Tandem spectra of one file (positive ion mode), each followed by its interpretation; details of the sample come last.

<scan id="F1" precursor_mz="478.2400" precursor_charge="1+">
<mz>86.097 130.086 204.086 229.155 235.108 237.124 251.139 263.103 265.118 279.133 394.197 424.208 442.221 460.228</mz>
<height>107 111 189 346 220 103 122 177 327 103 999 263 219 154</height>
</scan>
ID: Ion formula probably C20H36N3O10+. (p = 0.64). RT 1.2 min.
Fragment ions: 460.228 C20H34N3O9+ (loss of H2O) | 442.221 C20H32N3O8+ (loss of 2 H2O) | 424.208 C20H30N3O7+ (loss of 3 H2O) | 394.197 C19H28N3O6+ (loss of CH8O4) | 251.139 C13H19N2O3+ | 237.124 C12H17N2O3+ | 235.108 C12H15N2O3+ | 229.155 C11H21N2O3+ | 204.086 C8H14NO5+ | 130.086 C6H12NO2+ | 86.097 C5H12N+
Possible structures for C20H35N3O10 [M+H]+ (probability): CC(C)CC(NC(=O)C1CCCN1C(=O)C(CO)NCC(=O)C(O)C(O)C(O)CO)C(=O)O (in silico) 0.06 | CCC(C)C(NC(=O)C1CCCN1C(=O)C(CO)NCC(=O)C(O)C(O)C(O)CO)C(=O)O (in silico) 0.04 | none of these 0.90

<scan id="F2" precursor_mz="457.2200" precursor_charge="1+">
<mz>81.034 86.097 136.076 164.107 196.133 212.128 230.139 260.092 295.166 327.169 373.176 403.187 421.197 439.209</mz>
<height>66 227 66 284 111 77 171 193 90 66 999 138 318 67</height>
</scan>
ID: Likely formula C21H32N2O9 ([M+H]+, ion C21H33N2O9+). Likely class: Carboxylic acids and derivatives. (p = 0.81). RT 1.3 min.
Fragment ions: 439.209 C21H31N2O8+ (loss of H2O) | 421.197 C21H29N2O7+ (loss of 2 H2O) | 403.187 C21H27N2O6+ (loss of 3 H2O) | 373.176 C20H25N2O5+ (loss of CH8O4) | 327.169 C19H23N2O3+ (loss of C2H10O6) | 295.166 C15H23N2O4+ (loss of C6H10O5) | 230.139 C11H20NO4+ | 212.128 C11H18NO3+ | 196.133 C11H18NO2+ | 164.107 C10H14NO+ | 136.076 C8H10NO+ | 86.097 C5H12N+ | 81.034 C5H5O+

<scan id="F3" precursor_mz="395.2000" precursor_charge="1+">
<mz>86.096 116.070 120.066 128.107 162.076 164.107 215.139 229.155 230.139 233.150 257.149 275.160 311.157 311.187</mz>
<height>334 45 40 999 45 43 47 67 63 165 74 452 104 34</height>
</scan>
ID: Ion formula probably C16H31N2O9+. (p = 0.64). RT 1.3 min.
Fragment ions: 275.160 C12H23N2O5+ (loss of C4H8O4) | 257.149 C12H21N2O4+ (loss of C4H10O5) | 233.150 C10H21N2O4+ (loss of C6H10O5) | 230.139 C11H20NO4+ (loss of C5H11NO5) | 229.155 C11H21N2O3+ (loss of C5H10O6) | 215.139 C10H19N2O3+ (loss of C6H12O6) | 164.107 C10H14NO+ | 162.076 C6H12NO4+ | 128.107 C7H14NO+ | 120.066 C4H10NO3+ | 116.070 C5H10NO2+ | 86.096 C5H12N+

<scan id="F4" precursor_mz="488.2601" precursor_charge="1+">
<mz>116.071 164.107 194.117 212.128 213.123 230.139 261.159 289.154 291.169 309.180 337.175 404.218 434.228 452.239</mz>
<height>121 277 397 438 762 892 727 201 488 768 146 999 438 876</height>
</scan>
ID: Likely formula C22H37N3O9 ([M+H]+, ion C22H38N3O9+). (p = 0.85). RT 1.4 min.
Fragment ions: 452.239 C22H34N3O7+ (loss of 2 H2O) | 434.228 C22H32N3O6+ (loss of 3 H2O) | 404.218 C21H30N3O5+ (loss of CH8O4) | 337.175 C17H25N2O5+ (loss of C5H13NO4) | 309.180 C16H25N2O4+ (loss of C6H13NO5) | 291.169 C16H23N2O3+ (loss of C6H15NO6) | 261.159 C15H21N2O2+ | 230.139 C11H20NO4+ | 213.123 C10H17N2O3+ | 212.128 C11H18NO3+ | 194.117 C11H16NO2+ | 164.107 C10H14NO+ | 116.071 C5H10NO2+
Possible structures for C22H37N3O9 [M+H]+ (probability): CC(C)CC(NCC(=O)C(O)C(O)C(O)CO)C(=O)N1CCCC1C(=O)N1CCCC1C(=O)O (in silico) 0.09 | CCC(C)C(NCC(=O)C(O)C(O)C(O)CO)C(=O)N1CCCC1C(=O)N1CCCC1C(=O)O (in silico) 0.05 | none of these 0.86

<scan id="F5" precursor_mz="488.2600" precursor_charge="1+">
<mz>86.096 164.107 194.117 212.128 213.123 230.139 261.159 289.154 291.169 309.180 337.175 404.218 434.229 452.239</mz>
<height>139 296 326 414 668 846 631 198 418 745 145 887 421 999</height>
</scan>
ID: Likely formula C22H37N3O9 ([M+H]+, ion C22H38N3O9+). (p = 0.85). RT 1.5 min.
Fragment ions: 452.239 C22H34N3O7+ (loss of 2 H2O) | 434.229 C22H32N3O6+ (loss of 3 H2O) | 404.218 C21H30N3O5+ (loss of CH8O4) | 337.175 C17H25N2O5+ (loss of C5H13NO4) | 309.180 C16H25N2O4+ (loss of C6H13NO5) | 291.169 C16H23N2O3+ (loss of C6H15NO6) | 261.159 C15H21N2O2+ | 230.139 C11H20NO4+ | 213.123 C10H17N2O3+ | 212.128 C11H18NO3+ | 194.117 C11H16NO2+ | 164.107 C10H14NO+ | 86.096 C5H12N+
Possible structures for C22H37N3O9 [M+H]+ (probability): CC(C)CC(NCC(=O)C(O)C(O)C(O)CO)C(=O)N1CCCC1C(=O)N1CCCC1C(=O)O (in silico) 0.09 | CCC(C)C(NCC(=O)C(O)C(O)C(O)CO)C(=O)N1CCCC1C(=O)N1CCCC1C(=O)O (in silico) 0.05 | none of these 0.86

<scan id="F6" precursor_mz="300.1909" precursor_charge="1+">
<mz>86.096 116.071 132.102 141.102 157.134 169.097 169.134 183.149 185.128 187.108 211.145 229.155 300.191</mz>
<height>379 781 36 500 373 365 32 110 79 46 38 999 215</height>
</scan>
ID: [M+H]+ of C14H25N3O4; a weak lead is Ala-Pro-Ile, CCC(C)C(NC(=O)C1CCCN1C(=O)C(C)N)C(=O)O or something close to it. (p = 0.52). RT 1.3 min.
Fragment ions: 300.191 C14H26N3O4+ precursor | 229.155 C11H21N2O3+ (loss of C3H5NO) | 187.108 C8H15N2O3+ (loss of C6H11NO) | 185.128 C9H17N2O2+ (loss of C5H9NO2) | 183.149 C10H19N2O+ (loss of C4H7NO3) | 169.097 C8H13N2O2+ (loss of C6H13NO2) | 157.134 C8H17N2O+ (loss of C6H9NO3) | 141.102 C7H13N2O+ (loss of C7H13NO3) | 116.071 C5H10NO2+ (loss of C9H16N2O2) | 86.096 C5H12N+
Possible structures for C14H25N3O4 [M+H]+ (probability): Ala-Pro-Ile, CCC(C)C(NC(=O)C1CCCN1C(=O)C(C)N)C(=O)O 0.29 | Ala-Ile-Pro, CCC(C)C(NC(=O)C(C)N)C(=O)N1CCCC1C(=O)O 0.09 | Ala-Pro-Leu, CC(C)CC(NC(=O)C1CCCN1C(=O)C(C)N)C(=O)O 0.06 | Ala-Leu-Pro, CC(C)CC(NC(=O)C(C)N)C(=O)N1CCCC1C(=O)O 0.04 | none of these 0.52

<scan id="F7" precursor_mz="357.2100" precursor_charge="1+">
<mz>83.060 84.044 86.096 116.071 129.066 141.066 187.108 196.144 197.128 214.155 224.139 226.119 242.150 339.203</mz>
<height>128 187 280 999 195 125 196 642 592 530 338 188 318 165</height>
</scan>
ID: Likely formula C16H28N4O5 ([M+H]+, ion C16H29N4O5+). (p = 0.73). RT 1.5 min.
Fragment ions: 339.203 C16H27N4O4+ (loss of H2O) | 242.150 C11H20N3O3+ (loss of C5H9NO2) | 226.119 C10H16N3O3+ (loss of C6H13NO2) | 224.139 C11H18N3O2+ (loss of C5H11NO3) | 214.155 C10H20N3O2+ (loss of C6H9NO3) | 197.128 C10H17N2O2+ (loss of C6H12N2O3) | 196.144 C10H18N3O+ (loss of C6H11NO4) | 187.108 C8H15N2O3+ (loss of C8H14N2O2) | 141.066 C6H9N2O2+ | 129.066 C5H9N2O2+ | 116.071 C5H10NO2+ | 86.096 C5H12N+ | 84.044 C4H6NO+ | 83.060 C4H7N2+

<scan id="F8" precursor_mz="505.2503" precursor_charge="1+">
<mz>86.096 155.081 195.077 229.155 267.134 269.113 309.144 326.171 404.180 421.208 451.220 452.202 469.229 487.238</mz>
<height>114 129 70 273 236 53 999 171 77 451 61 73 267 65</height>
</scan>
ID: Ion formula probably C21H37N4O10+. (p = 0.77). RT 1.3 min.
Fragment ions: 487.238 C21H35N4O9+ (loss of H2O) | 469.229 C21H33N4O8+ (loss of 2 H2O) | 452.202 C21H30N3O8+ (loss of 2 H2O + NH3) | 451.220 C21H31N4O7+ (loss of 3 H2O) | 404.180 C20H26N3O6+ (loss of CH11NO4) | 326.171 C15H24N3O5+ (loss of C6H13NO5) | 309.144 C15H21N2O5+ (loss of C6H16N2O5) | 269.113 C12H17N2O5+ | 267.134 C13H19N2O4+ | 229.155 C11H21N2O3+ | 195.077 C9H11N2O3+ | 155.081 C7H11N2O2+ | 86.096 C5H12N+

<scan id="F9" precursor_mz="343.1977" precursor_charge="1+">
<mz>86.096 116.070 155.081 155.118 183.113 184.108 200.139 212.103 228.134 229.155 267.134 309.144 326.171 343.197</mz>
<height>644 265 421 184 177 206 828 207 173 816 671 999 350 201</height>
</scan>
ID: Composition C15H27N4O5+; not identified further. (p = 1.00). RT 1.3 min.
Fragment ions: 343.197 C15H27N4O5+ precursor | 326.171 C15H24N3O5+ (loss of NH3) | 267.134 C13H19N2O4+ (loss of C2H8N2O) | 229.155 C11H21N2O3+ (loss of C4H6N2O2) | 228.134 C10H18N3O3+ (loss of C5H9NO2) | 212.103 C9H14N3O3+ (loss of C6H13NO2) | 200.139 C9H18N3O2+ (loss of C6H9NO3) | 184.108 C8H14N3O2+ (loss of C7H13NO3) | 183.113 C9H15N2O2+ (loss of C6H12N2O3) | 155.118 C8H15N2O+ (loss of C7H12N2O4) | 155.081 C7H11N2O2+ (loss of C8H16N2O3) | 116.070 C5H10NO2+ | 86.096 C5H12N+

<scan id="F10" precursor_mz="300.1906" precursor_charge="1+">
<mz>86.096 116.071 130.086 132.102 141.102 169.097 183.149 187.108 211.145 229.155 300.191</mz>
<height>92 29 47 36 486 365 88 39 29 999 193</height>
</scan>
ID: [M+H]+ of C14H25N3O4; a weak lead is Ala-Pro-Ile, CCC(C)C(NC(=O)C1CCCN1C(=O)C(C)N)C(=O)O or something close to it. (p = 0.52). RT 1.2 min.
Fragment ions: 300.191 C14H26N3O4+ precursor | 229.155 C11H21N2O3+ (loss of C3H5NO) | 183.149 C10H19N2O+ (loss of C4H7NO3) | 169.097 C8H13N2O2+ (loss of C6H13NO2) | 141.102 C7H13N2O+ (loss of C7H13NO3) | 130.086 C6H12NO2+ (loss of C8H14N2O2) | 86.096 C5H12N+
Possible structures for C14H25N3O4 [M+H]+ (probability): Ala-Pro-Ile, CCC(C)C(NC(=O)C1CCCN1C(=O)C(C)N)C(=O)O 0.39 | Ala-Pro-Leu, CC(C)CC(NC(=O)C1CCCN1C(=O)C(C)N)C(=O)O 0.18 | none of these 0.43

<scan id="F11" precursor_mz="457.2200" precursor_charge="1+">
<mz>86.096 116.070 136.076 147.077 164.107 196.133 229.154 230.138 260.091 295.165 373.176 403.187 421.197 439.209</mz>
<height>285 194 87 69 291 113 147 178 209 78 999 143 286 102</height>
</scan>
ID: Likely formula C21H32N2O9 ([M+H]+, ion C21H33N2O9+). (p = 0.79). RT 1.2 min.
Fragment ions: 439.209 C21H31N2O8+ (loss of H2O) | 421.197 C21H29N2O7+ (loss of 2 H2O) | 403.187 C21H27N2O6+ (loss of 3 H2O) | 373.176 C20H25N2O5+ (loss of CH8O4) | 295.165 C15H23N2O4+ (loss of C6H10O5) | 230.138 C11H20NO4+ | 229.154 C11H21N2O3+ | 196.133 C11H18NO2+ | 164.107 C10H14NO+ | 147.077 C5H11N2O3+ | 136.076 C8H10NO+ | 116.070 C5H10NO2+ | 86.096 C5H12N+

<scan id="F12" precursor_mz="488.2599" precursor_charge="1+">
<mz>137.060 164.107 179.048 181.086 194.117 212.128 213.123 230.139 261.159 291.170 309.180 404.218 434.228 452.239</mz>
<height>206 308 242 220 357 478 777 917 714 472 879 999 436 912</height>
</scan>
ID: Likely formula C22H37N3O9 ([M+H]+, ion C22H38N3O9+). (p = 0.84). RT 1.3 min.
Fragment ions: 452.239 C22H34N3O7+ (loss of 2 H2O) | 434.228 C22H32N3O6+ (loss of 3 H2O) | 404.218 C21H30N3O5+ (loss of CH8O4) | 309.180 C16H25N2O4+ (loss of C6H13NO5) | 291.170 C16H23N2O3+ (loss of C6H15NO6) | 261.159 C15H21N2O2+ | 230.139 C11H20NO4+ | 213.123 C10H17N2O3+ | 212.128 C11H18NO3+ | 194.117 C11H16NO2+ | 181.086 C10H13O3+ | 179.048 C13H7O+ | 164.107 C10H14NO+ | 137.060 C8H9O2+
Possible structures for C22H37N3O9 [M+H]+ (probability): CC(C)CC(NCC(=O)C(O)C(O)C(O)CO)C(=O)N1CCCC1C(=O)N1CCCC1C(=O)O (in silico) 0.09 | CCC(C)C(NCC(=O)C(O)C(O)C(O)CO)C(=O)N1CCCC1C(=O)N1CCCC1C(=O)O (in silico) 0.05 | none of these 0.86

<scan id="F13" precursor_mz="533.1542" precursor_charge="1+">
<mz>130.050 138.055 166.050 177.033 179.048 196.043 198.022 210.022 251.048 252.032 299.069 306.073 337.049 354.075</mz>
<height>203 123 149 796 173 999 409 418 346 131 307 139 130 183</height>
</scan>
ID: Likely formula C20H28N4O11S ([M+H]+, ion C20H29N4O11S+). Likely class: Carboxylic acids and derivatives. (p = 0.81). RT 1.2 min.
Fragment ions: 354.075 C14H16N3O6S+ (loss of C6H13NO5) | 337.049 C14H13N2O6S+ (loss of C6H16N2O5) | 299.069 C12H15N2O5S+ | 210.022 C9H8NO3S+ | 198.022 C8H8NO3S+ | 196.043 C9H10NO2S+ | 166.050 C8H8NO3+ | 138.055 C7H8NO2+ | 130.050 C5H8NO3+

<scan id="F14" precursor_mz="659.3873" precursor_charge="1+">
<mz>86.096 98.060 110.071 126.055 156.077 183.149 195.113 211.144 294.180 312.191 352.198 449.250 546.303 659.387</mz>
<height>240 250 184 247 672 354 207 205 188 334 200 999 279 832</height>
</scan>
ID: Likely formula C32H50N8O7 ([M+H]+, ion C32H51N8O7+). (p = 0.85). RT 1.4 min.
Fragment ions: 659.387 C32H51N8O7+ precursor | 546.303 C26H40N7O6+ (loss of C6H11NO) | 449.250 C21H33N6O5+ | 352.198 C16H26N5O4+ | 294.180 C15H24N3O3+ | 211.144 C11H19N2O2+ | 195.113 C10H15N2O2+ | 183.149 C10H19N2O+ | 156.077 C6H10N3O2+ | 126.055 C6H8NO2+ | 110.071 C5H8N3+ | 98.060 C5H8NO+ | 86.096 C5H12N+
Possible structures for C32H50N8O7 [M+H]+ (probability): CC(C)CC(N)C(=O)N1CCCC1C(=O)N1CCCC1C(=O)N1CCCC1C(=O)NC(C(=O)NC(Cc1cnc[nH]1)C(=O)O)C(C)C (in silico) 0.08 | CCC(C)C(N)C(=O)N1CCCC1C(=O)N1CCCC1C(=O)N1CCCC1C(=O)NC(C(=O)NC(Cc1cnc[nH]1)C(=O)O)C(C)C (in silico) 0.04 | none of these 0.88

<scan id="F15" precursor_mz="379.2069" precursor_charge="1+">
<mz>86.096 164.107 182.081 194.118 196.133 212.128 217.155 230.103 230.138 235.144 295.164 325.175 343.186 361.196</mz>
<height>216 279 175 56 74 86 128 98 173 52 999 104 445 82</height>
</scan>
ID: Ion formula probably C16H31N2O8+. (p = 0.70). RT 1.4 min.
Fragment ions: 361.196 C16H29N2O7+ (loss of H2O) | 343.186 C16H27N2O6+ (loss of 2 H2O) | 325.175 C16H25N2O5+ (loss of 3 H2O) | 295.164 C15H23N2O4+ (loss of CH8O4) | 235.144 C13H19N2O2+ (loss of C3H12O6) | 230.138 C11H20NO4+ (loss of C5H11NO4) | 230.103 C10H16NO5+ (loss of C6H15NO3) | 217.155 C10H21N2O3+ (loss of C6H10O5) | 212.128 C11H18NO3+ (loss of C5H13NO5) | 196.133 C11H18NO2+ (loss of C5H13NO6) | 194.118 C11H16NO2+ (loss of C5H15NO6) | 182.081 C9H12NO3+ (loss of C7H19NO5) | 164.107 C10H14NO+ | 86.096 C5H12N+

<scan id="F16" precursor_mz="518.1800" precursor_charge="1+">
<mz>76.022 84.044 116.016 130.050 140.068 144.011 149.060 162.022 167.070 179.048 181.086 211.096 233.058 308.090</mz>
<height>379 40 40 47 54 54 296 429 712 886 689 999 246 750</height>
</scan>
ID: Likely formula C21H31N3O10S ([M+H]+, ion C21H32N3O10S+). (p = 0.88). RT 1.2 min.
Fragment ions: 211.096 C11H15O4+ | 181.086 C10H13O3+ | 167.070 C9H11O3+ | 162.022 C5H8NO3S+ | 149.060 C9H9O2+ | 144.011 C5H6NO2S+ | 130.050 C5H8NO3+ | 116.016 C4H6NOS+ | 84.044 C4H6NO+ | 76.022 C2H6NS+
Possible structures for C21H31N3O10S [M+H]+ (probability): COc1cc(C(CCO)SCC(NC(=O)CCC(N)C(=O)O)C(=O)NCC(=O)O)cc(OC)c1O (in silico) 0.22 | none of these 0.78

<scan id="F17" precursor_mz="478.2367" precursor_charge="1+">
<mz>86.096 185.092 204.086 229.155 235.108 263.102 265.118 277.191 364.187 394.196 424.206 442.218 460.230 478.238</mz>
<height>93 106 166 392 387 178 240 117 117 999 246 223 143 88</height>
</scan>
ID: Ion formula probably C20H36N3O10+. (p = 0.64). RT 1.4 min.
Fragment ions: 478.238 C20H36N3O10+ precursor | 460.230 C20H34N3O9+ (loss of H2O) | 442.218 C20H32N3O8+ (loss of 2 H2O) | 424.206 C20H30N3O7+ (loss of 3 H2O) | 394.196 C19H28N3O6+ (loss of CH8O4) | 364.187 C18H26N3O5+ (loss of C2H10O5) | 277.191 C16H25N2O2+ | 235.108 C12H15N2O3+ | 229.155 C11H21N2O3+ | 204.086 C8H14NO5+ | 185.092 C8H13N2O3+ | 86.096 C5H12N+
Possible structures for C20H35N3O10 [M+H]+ (probability): CC(C)CC(NC(=O)C1CCCN1C(=O)C(CO)NCC(=O)C(O)C(O)C(O)CO)C(=O)O (in silico) 0.06 | CCC(C)C(NC(=O)C1CCCN1C(=O)C(CO)NCC(=O)C(O)C(O)C(O)CO)C(=O)O (in silico) 0.04 | none of these 0.90

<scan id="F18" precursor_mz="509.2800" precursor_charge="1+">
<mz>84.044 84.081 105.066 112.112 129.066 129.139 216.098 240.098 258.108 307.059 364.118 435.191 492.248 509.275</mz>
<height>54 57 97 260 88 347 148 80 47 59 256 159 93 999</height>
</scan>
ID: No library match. No confident formula. By mass alone: 129.139 C7H17N2+, 112.112 C7H14N+, 105.066 C3H9N2O2+, 84.081 C5H10N+, 84.044 C4H6NO+. RT 1.4 min.

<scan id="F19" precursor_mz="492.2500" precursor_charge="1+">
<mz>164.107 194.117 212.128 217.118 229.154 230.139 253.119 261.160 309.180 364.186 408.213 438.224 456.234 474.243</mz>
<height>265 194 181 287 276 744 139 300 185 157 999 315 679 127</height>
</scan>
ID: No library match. Ranked ion formulas (unconfirmed): C25H38N3O5S+ (score 0.10, explains 94%). RT 1.2 min.

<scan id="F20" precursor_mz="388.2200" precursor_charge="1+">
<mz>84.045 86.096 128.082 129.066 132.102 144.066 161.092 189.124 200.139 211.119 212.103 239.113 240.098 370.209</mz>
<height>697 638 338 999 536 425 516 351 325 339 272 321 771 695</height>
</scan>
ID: [M+H]+ of C16H29N5O6; a weak lead is Gln-Gln-Ile, CCC(C)C(NC(=O)C(CCC(N)=O)NC(=O)C(N)CCC(N)=O)C(=O)O or something close to it. (p = 0.50). RT 1.2 min.
Fragment ions: 370.209 C16H28N5O5+ (loss of H2O) | 240.098 C10H14N3O4+ (loss of C6H16N2O2) | 239.113 C10H15N4O3+ (loss of C6H15NO3) | 212.103 C9H14N3O3+ (loss of C7H16N2O3) | 211.119 C9H15N4O2+ (loss of C7H15NO4) | 200.139 C9H18N3O2+ (loss of C7H12N2O4) | 189.124 C8H17N2O3+ (loss of C8H13N3O3) | 161.092 C6H13N2O3+ | 144.066 C6H10NO3+ | 132.102 C6H14NO2+ | 129.066 C5H9N2O2+ | 128.082 C5H10N3O+ | 86.096 C5H12N+ | 84.045 C4H6NO+
Possible structures for C16H29N5O6 [M+H]+ (probability): Gln-Gln-Leu, CC(C)CC(NC(=O)C(CCC(N)=O)NC(=O)C(N)CCC(N)=O)C(=O)O 0.28 | Gln-Gln-Ile, CCC(C)C(NC(=O)C(CCC(N)=O)NC(=O)C(N)CCC(N)=O)C(=O)O 0.15 | none of these 0.57

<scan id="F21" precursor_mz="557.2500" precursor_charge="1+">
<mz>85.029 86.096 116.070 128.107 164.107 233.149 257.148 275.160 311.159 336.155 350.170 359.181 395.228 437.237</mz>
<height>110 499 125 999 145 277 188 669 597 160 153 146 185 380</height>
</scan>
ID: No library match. No confident formula. By mass alone: 116.070 C5H10NO2+, 86.096 C5H12N+, 85.029 C4H5O2+. RT 1.4 min.

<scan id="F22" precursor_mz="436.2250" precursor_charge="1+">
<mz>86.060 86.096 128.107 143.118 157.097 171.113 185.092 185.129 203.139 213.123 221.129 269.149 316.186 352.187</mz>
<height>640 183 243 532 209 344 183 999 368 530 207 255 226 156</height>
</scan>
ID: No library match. Ranked ion formulas (unconfirmed): C22H34N3O4S+ (score 0.09, explains 96%). By mass alone: 86.096 C5H12N+, 86.060 C4H8NO+. RT 1.3 min.

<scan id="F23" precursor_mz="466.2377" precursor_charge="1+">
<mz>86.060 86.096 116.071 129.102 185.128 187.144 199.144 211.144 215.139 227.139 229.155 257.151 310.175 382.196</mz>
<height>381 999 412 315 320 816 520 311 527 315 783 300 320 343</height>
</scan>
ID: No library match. No confident formula. By mass alone: 116.071 C5H10NO2+, 86.096 C5H12N+, 86.060 C4H8NO+. RT 1.2 min.

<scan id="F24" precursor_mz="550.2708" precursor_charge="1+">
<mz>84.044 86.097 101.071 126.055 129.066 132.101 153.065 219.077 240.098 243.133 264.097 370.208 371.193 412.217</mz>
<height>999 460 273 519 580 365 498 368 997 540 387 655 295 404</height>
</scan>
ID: Likely formula C22H39N5O11 ([M+H]+, ion C22H40N5O11+). (p = 0.78). RT 1.2 min.
Fragment ions: 370.208 C16H28N5O5+ (loss of C6H12O6) | 264.097 C12H14N3O4+ | 243.133 C11H19N2O4+ | 240.098 C10H14N3O4+ | 219.077 C11H11N2O3+ | 153.065 C7H9N2O2+ | 132.101 C6H14NO2+ | 129.066 C5H9N2O2+ | 126.055 C6H8NO2+ | 101.071 C4H9N2O+ | 86.097 C5H12N+ | 84.044 C4H6NO+

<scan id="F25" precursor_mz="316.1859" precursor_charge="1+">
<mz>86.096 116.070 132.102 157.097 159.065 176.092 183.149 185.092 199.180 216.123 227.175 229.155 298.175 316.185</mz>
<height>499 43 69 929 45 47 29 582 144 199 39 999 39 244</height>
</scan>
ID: Likely formula C14H25N3O5 ([M+H]+, ion C14H26N3O5+). (p = 0.99). RT 1.4 min.
Fragment ions: 316.185 C14H26N3O5+ precursor | 229.155 C11H21N2O3+ (loss of C3H5NO2) | 216.123 C10H18NO4+ (loss of C4H8N2O) | 199.180 C11H23N2O+ (loss of C3H3NO4) | 185.092 C8H13N2O3+ (loss of C6H13NO2) | 176.092 C7H14NO4+ (loss of C7H12N2O) | 159.065 C7H11O4+ (loss of C7H15N3O) | 157.097 C7H13N2O2+ (loss of C7H13NO3) | 132.102 C6H14NO2+ (loss of C8H12N2O3) | 116.070 C5H10NO2+ | 86.096 C5H12N+
Possible structures for C14H25N3O5 [M+H]+ (probability): Ser-Pro-Ile, CCC(C)C(NC(=O)C1CCCN1C(=O)C(N)CO)C(=O)O 0.30 | Ser-Pro-Leu, CC(C)CC(NC(=O)C1CCCN1C(=O)C(N)CO)C(=O)O 0.21 | none of these 0.49

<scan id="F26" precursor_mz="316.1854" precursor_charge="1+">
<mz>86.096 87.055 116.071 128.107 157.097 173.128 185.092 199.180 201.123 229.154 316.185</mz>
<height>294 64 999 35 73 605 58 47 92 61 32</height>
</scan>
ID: [M+H]+ of C14H25N3O5; a weak lead is Ser-Leu-Pro, CC(C)CC(NC(=O)C(N)CO)C(=O)N1CCCC1C(=O)O or something close to it. (p = 0.52). RT 1.5 min.
Fragment ions: 316.185 C14H26N3O5+ precursor | 229.154 C11H21N2O3+ (loss of C3H5NO2) | 201.123 C9H17N2O3+ (loss of C5H9NO2) | 199.180 C11H23N2O+ (loss of C3H3NO4) | 185.092 C8H13N2O3+ (loss of C6H13NO2) | 173.128 C8H17N2O2+ (loss of C6H9NO3) | 157.097 C7H13N2O2+ (loss of C7H13NO3) | 116.071 C5H10NO2+ | 87.055 C3H7N2O+ | 86.096 C5H12N+
Possible structures for C14H25N3O5 [M+H]+ (probability): Ser-Ile-Pro, CCC(C)C(NC(=O)C(N)CO)C(=O)N1CCCC1C(=O)O 0.17 | Ser-Leu-Pro, CC(C)CC(NC(=O)C(N)CO)C(=O)N1CCCC1C(=O)O 0.05 | Ile-Ser-Pro, CCC(C)C(N)C(=O)NC(CO)C(=O)N1CCCC1C(=O)O 0.05 | none of these 0.73

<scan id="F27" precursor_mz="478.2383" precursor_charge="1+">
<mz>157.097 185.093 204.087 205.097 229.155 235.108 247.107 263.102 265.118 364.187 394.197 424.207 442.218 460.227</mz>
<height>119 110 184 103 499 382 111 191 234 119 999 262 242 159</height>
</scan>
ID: Ion formula probably C20H36N3O10+. (p = 0.64). RT 1.3 min.
Fragment ions: 460.227 C20H34N3O9+ (loss of H2O) | 442.218 C20H32N3O8+ (loss of 2 H2O) | 424.207 C20H30N3O7+ (loss of 3 H2O) | 394.197 C19H28N3O6+ (loss of CH8O4) | 364.187 C18H26N3O5+ (loss of C2H10O5) | 247.107 C13H15N2O3+ | 235.108 C12H15N2O3+ | 229.155 C11H21N2O3+ | 205.097 C11H13N2O2+ | 204.087 C8H14NO5+ | 185.093 C8H13N2O3+ | 157.097 C7H13N2O2+
Possible structures for C20H35N3O10 [M+H]+ (probability): CC(C)CC(NC(=O)C1CCCN1C(=O)C(CO)NCC(=O)C(O)C(O)C(O)CO)C(=O)O (in silico) 0.06 | CCC(C)C(NC(=O)C1CCCN1C(=O)C(CO)NCC(=O)C(O)C(O)C(O)CO)C(=O)O (in silico) 0.04 | none of these 0.90

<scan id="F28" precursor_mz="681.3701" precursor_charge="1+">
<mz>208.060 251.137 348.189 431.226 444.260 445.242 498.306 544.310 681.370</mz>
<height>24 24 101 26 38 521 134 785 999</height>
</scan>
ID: Ion formula probably C32H50N8NaO7+. (p = 0.61). RT 1.5 min.
Possible structures for C32H50N8O7 [M+Na]+ (probability): CCC(C)C(N)C(=O)N1CCCC1C(=O)N1CCCC1C(=O)N1CCCC1C(=O)NC(C(=O)NC(Cc1cnc[nH]1)C(=O)O)C(C)C (in silico) 0.08 | CC(C)CC(N)C(=O)N1CCCC1C(=O)N1CCCC1C(=O)N1CCCC1C(=O)NC(C(=O)NC(Cc1cnc[nH]1)C(=O)O)C(C)C (in silico) 0.06 | none of these 0.86

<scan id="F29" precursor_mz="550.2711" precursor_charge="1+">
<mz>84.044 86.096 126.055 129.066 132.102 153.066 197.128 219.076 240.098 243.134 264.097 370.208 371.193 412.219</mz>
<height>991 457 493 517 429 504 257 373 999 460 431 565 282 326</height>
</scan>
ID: Likely formula C22H39N5O11 ([M+H]+, ion C22H40N5O11+). (p = 0.78). RT 1.3 min.
Fragment ions: 370.208 C16H28N5O5+ (loss of C6H12O6) | 264.097 C12H14N3O4+ | 243.134 C11H19N2O4+ | 240.098 C10H14N3O4+ | 219.076 C11H11N2O3+ | 197.128 C10H17N2O2+ | 153.066 C7H9N2O2+ | 132.102 C6H14NO2+ | 129.066 C5H9N2O2+ | 126.055 C6H8NO2+ | 86.096 C5H12N+ | 84.044 C4H6NO+

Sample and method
Species: Zea mays
Mass spectrometer: Q-Exactive
Preparation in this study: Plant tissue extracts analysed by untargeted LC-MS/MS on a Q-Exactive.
Run details: time: time point T1; treatment: uninoculated control; material: seed
Title: Corn Time Laps II
